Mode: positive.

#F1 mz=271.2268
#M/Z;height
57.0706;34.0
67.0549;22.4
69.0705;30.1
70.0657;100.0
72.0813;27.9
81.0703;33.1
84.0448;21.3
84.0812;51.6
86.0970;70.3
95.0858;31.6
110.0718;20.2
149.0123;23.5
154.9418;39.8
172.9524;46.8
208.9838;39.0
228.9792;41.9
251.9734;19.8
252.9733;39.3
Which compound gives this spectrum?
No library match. No formula scored well. Small ions: 95.0858 C7H11+, 81.0703 C6H9+, 70.0657 C4H8N+, 69.0705 C5H9+, 67.0549 C5H7+, 57.0706 C4H9+. Commonly read as 70.0657 (proline immonium), though other structures fit. Observed at 1.0 min.

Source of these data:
Species: Mus musculus
Instrument: Q Exactive Plus
Preparation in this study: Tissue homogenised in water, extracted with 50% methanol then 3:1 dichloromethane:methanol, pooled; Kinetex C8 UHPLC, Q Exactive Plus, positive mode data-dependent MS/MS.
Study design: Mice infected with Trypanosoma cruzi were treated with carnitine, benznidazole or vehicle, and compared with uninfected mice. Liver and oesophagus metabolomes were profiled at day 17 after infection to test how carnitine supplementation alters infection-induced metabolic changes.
Sample metadata: method: C8 column, positive mode, Q Exactive Plus; time: 17 days after infection; strain: C3H/HeJ; material: oesophagus; treatment: uninfected, no treatment; health: healthy
Study: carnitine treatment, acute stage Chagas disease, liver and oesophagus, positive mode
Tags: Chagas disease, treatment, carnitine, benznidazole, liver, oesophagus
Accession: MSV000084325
